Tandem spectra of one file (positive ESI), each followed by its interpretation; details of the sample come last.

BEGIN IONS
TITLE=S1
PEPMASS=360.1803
105.0343 19 C7H5O+
163.0756 100 C10H11O2+ (C10H15NO3 lost)
343.1552 20 C20H23O5+ (NH3 lost)
360.1814 6 C20H26NO5+ precursor
END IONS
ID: Tentatively Di(propylene glycol) dibenzoate, CC(COCC(C)OC(=O)c1ccccc1)OC(=O)c1ccccc1 or a related isomer (C20H22O5, [M+NH4]+). Estimated probability 0.58. Retention 0.9 min.
Candidates for C20H22O5 [M+NH4]+, with the chance of each: 40% Di(propylene glycol) dibenzoate, CC(COCC(C)OC(=O)c1ccccc1)OC(=O)c1ccccc1; 8% 3-(3-benzoyloxypropoxy)propyl benzoate, O=C(OCCCOCCCOC(=O)c1ccccc1)c1ccccc1; 4% 2-(2-benzoyloxypropoxy)propyl benzoate, CC(COC(=O)c1ccccc1)OCC(C)OC(=O)c1ccccc1; 3% 2-(1-benzoyloxypropan-2-yloxy)propyl benzoate, CC(COC(=O)c1ccccc1)OC(C)COC(=O)c1ccccc1; 45% something else

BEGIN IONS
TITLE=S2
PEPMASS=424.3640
88.1118 7
89.0611 7
133.0843 13
177.1114 6
239.1487 80 C10H23O6+ (C12H27N lost)
365.1316 10
407.2528 4
407.3270 26
424.3621 100 C22H50NO6+ precursor
END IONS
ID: Likely Laureth-5, CCCCCCCCCCCCOCCOCCOCCOCCOCCO or a close isomer (C22H46O6, [M+NH4]+). Likely class: Organooxygen compounds. A better scan would help confirm this. Estimated probability 0.74. Retention 0.9 min.
Candidates for C22H46O6 [M+NH4]+, with the chance of each: 74% Laureth-5, CCCCCCCCCCCCOCCOCCOCCOCCOCCO; 26% something else

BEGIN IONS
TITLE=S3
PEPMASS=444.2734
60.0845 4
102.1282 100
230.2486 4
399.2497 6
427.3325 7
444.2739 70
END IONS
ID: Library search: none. Candidate ion formulas, none certain: C19H43NO8P+, score 0.14; C26H38NO5+, score 0.09. Low-mass fragments fit 102.1282 C6H16N+. Retention 0.9 min.

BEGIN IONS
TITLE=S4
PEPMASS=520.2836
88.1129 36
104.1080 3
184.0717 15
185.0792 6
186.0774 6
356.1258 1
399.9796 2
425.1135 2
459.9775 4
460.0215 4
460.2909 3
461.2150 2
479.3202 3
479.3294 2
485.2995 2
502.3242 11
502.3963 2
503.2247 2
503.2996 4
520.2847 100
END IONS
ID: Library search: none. Formula: undetermined. Low-mass fragments fit 104.1080 C5H14NO+, 88.1129 C5H14N+. Retention 0.9 min.

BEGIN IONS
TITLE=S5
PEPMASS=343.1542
105.0335 24 C7H5O+
163.0755 100 C10H11O2+ (C10H12O3 lost)
343.1540 14 C20H23O5+ precursor
END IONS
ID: [M+H]+ of C20H22O5; best candidate, uncertain: Di(propylene glycol) dibenzoate, CC(COCC(C)OC(=O)c1ccccc1)OC(=O)c1ccccc1. Likely class: Benzene and substituted derivatives. Estimated probability 0.69. Retention 1.0 min.
Candidates for C20H22O5 [M+H]+, with the chance of each: 69% Di(propylene glycol) dibenzoate, CC(COCC(C)OC(=O)c1ccccc1)OC(=O)c1ccccc1; 9% 2-(2-benzoyloxypropoxy)propyl benzoate, CC(COC(=O)c1ccccc1)OCC(C)OC(=O)c1ccccc1; 8% 3-(3-benzoyloxypropoxy)propyl benzoate, O=C(OCCCOCCCOC(=O)c1ccccc1)c1ccccc1; 8% 2-(1-benzoyloxypropan-2-yloxy)propyl benzoate, CC(COC(=O)c1ccccc1)OC(C)COC(=O)c1ccccc1; 6% something else

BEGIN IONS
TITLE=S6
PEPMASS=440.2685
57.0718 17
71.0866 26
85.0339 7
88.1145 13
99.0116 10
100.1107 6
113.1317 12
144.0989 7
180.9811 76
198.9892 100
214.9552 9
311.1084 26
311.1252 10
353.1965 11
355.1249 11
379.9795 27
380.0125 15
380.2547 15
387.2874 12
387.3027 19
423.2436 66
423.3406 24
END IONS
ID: Ion formula C20H42NO7S+; adduct and structure open. Retention 1.0 min.

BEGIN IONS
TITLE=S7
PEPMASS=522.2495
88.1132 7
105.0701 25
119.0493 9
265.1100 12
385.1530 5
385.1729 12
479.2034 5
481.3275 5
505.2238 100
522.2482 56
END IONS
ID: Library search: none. Candidate ion formulas, none certain: C22H40N3O9S+, score 0.21. Losses from the precursor: NH3 to 505.2238. Low-mass fragments fit 105.0701 C8H9+, 88.1132 C5H14N+. Retention 1.0 min.

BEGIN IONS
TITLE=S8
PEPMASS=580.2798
104.1071 3 C5H14NO+
341.1822 2
517.3494 1
521.2057 22 C25H39KO7P+ (C3H9N lost)
580.2803 100 C28H48KNO7P+ precursor
END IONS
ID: A weak lead: LPC 20:5, C28H48NO7P, [M+K]+. This ion alone may not settle the call. Estimated probability 0.53. Retention 1.0 min.

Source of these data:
Organism or sample type: Rattus norvegicus
Method: RP LC-QTOF
Material: plasma
Dataset: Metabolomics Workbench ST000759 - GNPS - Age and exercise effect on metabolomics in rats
